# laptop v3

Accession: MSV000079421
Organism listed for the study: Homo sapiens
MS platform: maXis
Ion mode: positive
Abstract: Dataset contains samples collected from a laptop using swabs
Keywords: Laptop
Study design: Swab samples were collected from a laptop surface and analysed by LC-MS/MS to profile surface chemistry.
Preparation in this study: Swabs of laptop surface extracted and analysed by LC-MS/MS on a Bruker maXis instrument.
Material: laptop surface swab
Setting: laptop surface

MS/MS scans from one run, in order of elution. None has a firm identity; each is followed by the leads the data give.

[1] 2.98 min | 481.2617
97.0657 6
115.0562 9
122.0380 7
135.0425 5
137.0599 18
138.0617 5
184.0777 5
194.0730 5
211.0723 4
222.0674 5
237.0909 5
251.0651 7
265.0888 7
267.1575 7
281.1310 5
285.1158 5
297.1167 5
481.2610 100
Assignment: Fragments with one fitting formula: 97.0657 C6H9O+.

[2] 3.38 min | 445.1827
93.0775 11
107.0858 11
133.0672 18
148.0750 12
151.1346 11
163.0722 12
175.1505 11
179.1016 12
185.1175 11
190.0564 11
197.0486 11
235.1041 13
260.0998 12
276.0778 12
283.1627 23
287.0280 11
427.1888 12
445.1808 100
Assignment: Ion formula probably C22H30NaO8+. This ion alone may not settle the call.

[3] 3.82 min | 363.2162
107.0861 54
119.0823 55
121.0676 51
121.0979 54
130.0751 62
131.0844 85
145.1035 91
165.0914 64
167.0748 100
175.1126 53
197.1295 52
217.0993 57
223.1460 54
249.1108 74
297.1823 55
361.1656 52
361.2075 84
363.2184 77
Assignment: Ion formula probably C21H31O5+. The call may need more than this one scan. Some main peaks are unassigned, so the spectrum may be mixed.

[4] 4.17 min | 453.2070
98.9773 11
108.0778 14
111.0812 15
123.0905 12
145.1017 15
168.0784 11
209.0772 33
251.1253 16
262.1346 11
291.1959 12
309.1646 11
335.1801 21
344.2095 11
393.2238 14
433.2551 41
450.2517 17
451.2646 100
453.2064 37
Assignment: Fragments with one fitting formula: 145.1017 C11H13+, 111.0812 C7H11O+.

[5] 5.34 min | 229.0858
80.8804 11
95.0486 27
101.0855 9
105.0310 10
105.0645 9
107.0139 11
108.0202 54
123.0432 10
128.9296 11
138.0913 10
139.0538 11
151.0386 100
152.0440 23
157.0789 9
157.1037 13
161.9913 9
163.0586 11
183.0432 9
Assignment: [M+H]+ of C14H12O3; a weak lead is oxybenzone, COc1ccc(C(=O)c2ccccc2)c(O)c1 or something close to it. Likely class: Benzene and substituted derivatives.
Assigned peaks: 183.0432 = C12H7O2+ | 151.0386 = C8H7O3+ | 139.0538 = C11H7+ | 123.0432 = C7H7O2+ | 108.0202 = C6H4O2+• | 95.0486 = C6H7O+
Possible structures for C14H12O3 [M+H]+ (probability): oxybenzone, COc1ccc(C(=O)c2ccccc2)c(O)c1 0.34 | none of these 0.66

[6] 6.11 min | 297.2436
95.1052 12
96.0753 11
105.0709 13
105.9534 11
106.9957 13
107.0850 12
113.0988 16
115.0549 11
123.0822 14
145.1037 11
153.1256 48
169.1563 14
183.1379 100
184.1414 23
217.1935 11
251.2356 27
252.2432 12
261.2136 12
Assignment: Ion formula probably C18H33O3+.

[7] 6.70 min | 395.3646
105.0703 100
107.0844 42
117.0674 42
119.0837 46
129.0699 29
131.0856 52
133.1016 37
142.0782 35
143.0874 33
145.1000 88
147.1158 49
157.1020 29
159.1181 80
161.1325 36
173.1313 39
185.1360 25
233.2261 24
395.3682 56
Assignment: Ion C29H47+, likely [M+H-2H2O]+ of C29H50O2; structure open.

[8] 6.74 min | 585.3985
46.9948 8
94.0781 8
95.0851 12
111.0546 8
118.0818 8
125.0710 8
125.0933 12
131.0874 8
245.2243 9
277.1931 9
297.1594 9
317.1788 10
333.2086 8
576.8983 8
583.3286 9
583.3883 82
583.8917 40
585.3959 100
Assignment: Fragments with one fitting formula: 111.0546 C5H7N2O+, 95.0851 C7H11+.

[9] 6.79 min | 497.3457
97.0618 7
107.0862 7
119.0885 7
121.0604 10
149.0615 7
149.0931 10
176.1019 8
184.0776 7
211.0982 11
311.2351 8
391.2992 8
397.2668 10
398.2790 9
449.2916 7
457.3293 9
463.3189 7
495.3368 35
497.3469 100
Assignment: Fragments with one fitting formula: 107.0862 C8H11+.

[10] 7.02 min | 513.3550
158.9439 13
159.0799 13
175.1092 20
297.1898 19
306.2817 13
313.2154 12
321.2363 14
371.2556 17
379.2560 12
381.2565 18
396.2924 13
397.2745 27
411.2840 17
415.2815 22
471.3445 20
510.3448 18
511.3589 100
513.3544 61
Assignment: Mass differences fit C2H2O to 471.3445.

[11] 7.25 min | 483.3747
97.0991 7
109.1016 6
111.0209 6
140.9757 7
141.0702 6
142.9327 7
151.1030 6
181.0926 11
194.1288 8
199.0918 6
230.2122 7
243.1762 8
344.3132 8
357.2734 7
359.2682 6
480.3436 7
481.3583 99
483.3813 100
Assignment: Fragments with one fitting formula: 141.0702 C11H9+, 109.1016 C8H13+.

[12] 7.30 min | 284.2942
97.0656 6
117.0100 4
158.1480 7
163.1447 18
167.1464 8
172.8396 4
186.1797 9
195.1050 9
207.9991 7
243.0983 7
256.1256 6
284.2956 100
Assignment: Ion formula probably C18H38NO+.

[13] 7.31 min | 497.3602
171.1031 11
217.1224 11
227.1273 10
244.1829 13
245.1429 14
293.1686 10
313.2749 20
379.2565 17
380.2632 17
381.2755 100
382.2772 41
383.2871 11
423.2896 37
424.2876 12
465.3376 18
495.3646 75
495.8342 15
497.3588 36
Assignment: Unassigned.

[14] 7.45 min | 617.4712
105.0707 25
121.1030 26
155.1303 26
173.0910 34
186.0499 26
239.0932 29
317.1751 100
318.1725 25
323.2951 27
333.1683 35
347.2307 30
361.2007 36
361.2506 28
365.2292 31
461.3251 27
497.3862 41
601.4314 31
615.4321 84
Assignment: Fragments with one fitting formula: 105.0707 C8H9+.

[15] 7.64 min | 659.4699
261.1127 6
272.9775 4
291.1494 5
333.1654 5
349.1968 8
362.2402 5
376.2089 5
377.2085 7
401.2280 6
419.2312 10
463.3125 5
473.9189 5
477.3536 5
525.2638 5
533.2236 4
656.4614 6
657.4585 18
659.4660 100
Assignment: Unassigned.

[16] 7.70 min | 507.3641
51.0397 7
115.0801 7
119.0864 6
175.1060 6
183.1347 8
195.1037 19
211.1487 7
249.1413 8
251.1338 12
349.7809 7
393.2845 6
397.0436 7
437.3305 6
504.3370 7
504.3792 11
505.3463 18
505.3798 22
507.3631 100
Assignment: Fragments with one fitting formula: 119.0864 C9H11+.

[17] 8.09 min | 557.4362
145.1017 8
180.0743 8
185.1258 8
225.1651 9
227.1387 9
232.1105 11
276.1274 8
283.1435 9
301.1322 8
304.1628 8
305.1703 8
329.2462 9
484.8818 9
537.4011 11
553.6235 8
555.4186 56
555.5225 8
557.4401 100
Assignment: Fragments with one fitting formula: 145.1017 C11H13+.

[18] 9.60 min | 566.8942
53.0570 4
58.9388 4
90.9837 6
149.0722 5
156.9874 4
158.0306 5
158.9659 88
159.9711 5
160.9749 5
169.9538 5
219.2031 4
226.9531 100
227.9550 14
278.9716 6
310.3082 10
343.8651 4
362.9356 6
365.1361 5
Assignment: Likely salt cluster ion: C8O8F12Na5+.
